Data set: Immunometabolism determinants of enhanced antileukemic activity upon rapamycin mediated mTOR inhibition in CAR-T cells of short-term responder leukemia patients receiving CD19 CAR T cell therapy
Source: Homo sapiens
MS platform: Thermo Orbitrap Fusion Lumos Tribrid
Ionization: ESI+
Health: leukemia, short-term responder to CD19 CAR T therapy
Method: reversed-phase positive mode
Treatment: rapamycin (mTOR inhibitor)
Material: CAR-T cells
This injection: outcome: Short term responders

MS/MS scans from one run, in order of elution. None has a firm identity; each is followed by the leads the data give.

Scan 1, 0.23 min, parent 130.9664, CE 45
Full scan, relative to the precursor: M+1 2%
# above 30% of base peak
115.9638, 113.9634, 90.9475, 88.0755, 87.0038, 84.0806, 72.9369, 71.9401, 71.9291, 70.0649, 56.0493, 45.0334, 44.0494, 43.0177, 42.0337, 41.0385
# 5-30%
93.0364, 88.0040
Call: Reads as iron adduct ion (FeC2H5NO2+). A better scan would help confirm this. Confidence 0.95.

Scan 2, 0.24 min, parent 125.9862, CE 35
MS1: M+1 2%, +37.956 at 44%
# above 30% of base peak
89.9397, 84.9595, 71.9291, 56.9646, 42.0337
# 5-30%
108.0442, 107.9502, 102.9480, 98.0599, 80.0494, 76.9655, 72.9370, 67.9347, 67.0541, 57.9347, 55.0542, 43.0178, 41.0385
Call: Likely inorganic or metal-containing ion. Confidence 0.80.

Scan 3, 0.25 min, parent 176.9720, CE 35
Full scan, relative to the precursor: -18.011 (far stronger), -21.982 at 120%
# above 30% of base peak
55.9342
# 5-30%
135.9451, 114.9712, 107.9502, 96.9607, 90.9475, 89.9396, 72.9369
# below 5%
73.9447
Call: Likely inorganic or metal-containing ion. Confidence 0.80.

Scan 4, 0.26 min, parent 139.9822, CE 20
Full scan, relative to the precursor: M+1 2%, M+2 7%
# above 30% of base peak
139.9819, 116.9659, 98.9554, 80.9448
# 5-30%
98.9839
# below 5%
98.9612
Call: Likely inorganic or metal-containing ion. Confidence 0.80.

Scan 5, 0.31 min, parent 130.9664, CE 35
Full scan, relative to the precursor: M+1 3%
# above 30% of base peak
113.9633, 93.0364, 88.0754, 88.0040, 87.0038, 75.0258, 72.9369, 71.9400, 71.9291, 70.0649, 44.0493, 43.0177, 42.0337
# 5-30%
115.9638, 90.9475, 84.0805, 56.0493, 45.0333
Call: Reads as iron adduct ion (FeC2H5NO2+). A better scan would help confirm this. Confidence 0.95.

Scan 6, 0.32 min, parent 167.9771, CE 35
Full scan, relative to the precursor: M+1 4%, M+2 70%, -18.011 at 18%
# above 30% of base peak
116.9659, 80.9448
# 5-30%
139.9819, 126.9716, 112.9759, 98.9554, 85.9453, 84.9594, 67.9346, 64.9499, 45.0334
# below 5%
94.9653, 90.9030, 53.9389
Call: Likely inorganic or metal-containing ion. Confidence 0.80.

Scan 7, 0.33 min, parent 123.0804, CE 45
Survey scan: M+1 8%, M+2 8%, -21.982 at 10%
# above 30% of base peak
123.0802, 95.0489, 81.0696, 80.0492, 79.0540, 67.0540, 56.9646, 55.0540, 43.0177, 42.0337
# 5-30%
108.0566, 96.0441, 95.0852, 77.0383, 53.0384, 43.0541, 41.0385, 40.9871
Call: Likely formula C8H10O ([M+H]+, ion C8H11O+). Confidence 0.74.
Peak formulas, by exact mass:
123.0802 precursor
108.0566 C7H8O+•
95.0852 C7H11+
95.0489 C6H7O+
81.0696 C6H9+
79.0540 C6H7+
77.0383 C6H5+
67.0540 C5H7+
55.0540 C4H7+
53.0384 C4H5+
43.0541 C3H7+
43.0177 C2H3O+
41.0385 C3H5+

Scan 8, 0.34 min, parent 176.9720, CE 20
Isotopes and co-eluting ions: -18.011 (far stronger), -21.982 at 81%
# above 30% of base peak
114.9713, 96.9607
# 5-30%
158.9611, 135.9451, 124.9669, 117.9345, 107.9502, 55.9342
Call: Likely inorganic or metal-containing ion. Confidence 0.80.

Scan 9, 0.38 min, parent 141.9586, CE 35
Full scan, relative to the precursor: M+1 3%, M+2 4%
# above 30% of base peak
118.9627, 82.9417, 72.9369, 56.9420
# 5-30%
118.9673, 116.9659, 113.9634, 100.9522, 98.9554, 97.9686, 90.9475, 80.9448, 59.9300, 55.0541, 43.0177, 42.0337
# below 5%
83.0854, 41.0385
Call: Likely inorganic or metal-containing ion. Confidence 0.80.

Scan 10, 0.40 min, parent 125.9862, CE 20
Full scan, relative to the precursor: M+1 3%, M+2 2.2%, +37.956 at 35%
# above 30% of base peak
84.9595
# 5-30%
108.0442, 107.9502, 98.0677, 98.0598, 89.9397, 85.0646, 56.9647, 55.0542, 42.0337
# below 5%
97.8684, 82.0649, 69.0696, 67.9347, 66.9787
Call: Likely inorganic or metal-containing ion. A better scan would help confirm this. Confidence 0.78.

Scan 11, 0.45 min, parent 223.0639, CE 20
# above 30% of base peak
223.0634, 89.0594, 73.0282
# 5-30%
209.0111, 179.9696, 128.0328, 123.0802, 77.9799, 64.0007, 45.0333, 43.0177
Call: Likely metal adduct ion. A better scan would help confirm this. Confidence 0.90.

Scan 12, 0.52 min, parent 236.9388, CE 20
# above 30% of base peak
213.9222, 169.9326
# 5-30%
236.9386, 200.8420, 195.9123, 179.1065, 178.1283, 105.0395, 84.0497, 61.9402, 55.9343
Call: Likely inorganic or metal-containing ion. Confidence 0.80.

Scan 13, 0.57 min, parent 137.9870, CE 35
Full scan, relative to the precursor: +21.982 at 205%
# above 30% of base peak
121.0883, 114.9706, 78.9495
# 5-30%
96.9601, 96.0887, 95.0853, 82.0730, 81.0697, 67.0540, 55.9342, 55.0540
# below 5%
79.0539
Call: No confident formula. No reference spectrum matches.

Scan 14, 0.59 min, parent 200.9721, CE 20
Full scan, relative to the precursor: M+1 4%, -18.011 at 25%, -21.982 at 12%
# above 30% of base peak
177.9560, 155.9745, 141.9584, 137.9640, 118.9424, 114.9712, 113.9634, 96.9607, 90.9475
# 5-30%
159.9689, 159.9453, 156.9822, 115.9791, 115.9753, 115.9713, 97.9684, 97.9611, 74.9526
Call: Likely inorganic or metal-containing ion. Confidence 0.80.

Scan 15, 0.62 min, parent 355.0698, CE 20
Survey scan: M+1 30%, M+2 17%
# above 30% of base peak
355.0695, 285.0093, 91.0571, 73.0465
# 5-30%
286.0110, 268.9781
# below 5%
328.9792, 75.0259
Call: Likely siloxane background ion. Confidence 0.95.

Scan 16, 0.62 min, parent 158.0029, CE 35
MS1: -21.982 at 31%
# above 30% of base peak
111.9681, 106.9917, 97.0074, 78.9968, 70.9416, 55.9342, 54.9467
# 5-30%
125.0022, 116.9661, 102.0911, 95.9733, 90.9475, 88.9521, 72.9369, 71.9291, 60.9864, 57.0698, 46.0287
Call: No confident formula. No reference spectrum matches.

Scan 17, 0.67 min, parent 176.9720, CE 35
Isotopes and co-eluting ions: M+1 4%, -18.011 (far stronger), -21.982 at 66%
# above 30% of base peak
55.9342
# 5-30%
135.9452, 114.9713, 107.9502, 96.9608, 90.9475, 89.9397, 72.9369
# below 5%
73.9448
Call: Likely inorganic or metal-containing ion. Confidence 0.80.

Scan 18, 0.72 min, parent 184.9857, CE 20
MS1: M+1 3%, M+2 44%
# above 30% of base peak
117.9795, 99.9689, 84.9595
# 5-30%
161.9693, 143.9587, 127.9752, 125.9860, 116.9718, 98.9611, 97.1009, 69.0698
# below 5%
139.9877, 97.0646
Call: Likely inorganic or metal-containing ion. Confidence 0.80.

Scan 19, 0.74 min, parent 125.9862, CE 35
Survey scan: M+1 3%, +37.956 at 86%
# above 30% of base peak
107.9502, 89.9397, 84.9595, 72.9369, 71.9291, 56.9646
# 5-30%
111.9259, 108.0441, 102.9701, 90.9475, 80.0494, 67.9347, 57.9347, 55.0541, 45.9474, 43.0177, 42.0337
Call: Likely inorganic or metal-containing ion. Confidence 0.80.

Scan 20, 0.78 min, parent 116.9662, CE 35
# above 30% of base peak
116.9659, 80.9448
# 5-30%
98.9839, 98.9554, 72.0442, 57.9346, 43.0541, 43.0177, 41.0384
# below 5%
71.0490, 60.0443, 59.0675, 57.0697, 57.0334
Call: Likely inorganic or metal-containing ion. Confidence 0.80.

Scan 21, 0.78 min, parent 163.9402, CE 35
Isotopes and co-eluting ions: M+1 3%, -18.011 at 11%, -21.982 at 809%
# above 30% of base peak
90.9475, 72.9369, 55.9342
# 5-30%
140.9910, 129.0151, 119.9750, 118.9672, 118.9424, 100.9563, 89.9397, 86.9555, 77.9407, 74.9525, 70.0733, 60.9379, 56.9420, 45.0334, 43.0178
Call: Likely inorganic or metal-containing ion. Confidence 0.80.

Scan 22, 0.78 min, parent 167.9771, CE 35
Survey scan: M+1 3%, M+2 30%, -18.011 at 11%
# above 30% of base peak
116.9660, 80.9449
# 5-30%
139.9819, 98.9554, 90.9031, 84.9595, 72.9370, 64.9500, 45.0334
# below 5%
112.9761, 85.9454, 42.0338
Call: Likely inorganic or metal-containing ion. Confidence 0.80.

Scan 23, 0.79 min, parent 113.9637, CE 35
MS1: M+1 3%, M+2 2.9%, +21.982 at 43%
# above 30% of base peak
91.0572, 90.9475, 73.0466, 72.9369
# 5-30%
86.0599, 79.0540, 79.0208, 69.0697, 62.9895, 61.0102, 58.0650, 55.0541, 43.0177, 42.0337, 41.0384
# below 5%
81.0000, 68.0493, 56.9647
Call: No confident formula. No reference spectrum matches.

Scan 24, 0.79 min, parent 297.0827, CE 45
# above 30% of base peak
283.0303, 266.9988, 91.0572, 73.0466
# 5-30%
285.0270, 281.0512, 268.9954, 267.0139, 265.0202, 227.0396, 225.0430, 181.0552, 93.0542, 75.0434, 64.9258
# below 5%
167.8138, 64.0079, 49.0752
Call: Reads as iron adduct ion (FeC10H25O4S+). Confidence 0.68.

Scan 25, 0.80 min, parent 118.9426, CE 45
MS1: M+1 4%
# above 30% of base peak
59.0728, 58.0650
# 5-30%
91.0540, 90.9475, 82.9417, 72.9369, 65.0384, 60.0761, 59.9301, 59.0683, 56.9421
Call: Mass differences fit CH2O2 to 72.9369. No confident formula. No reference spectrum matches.
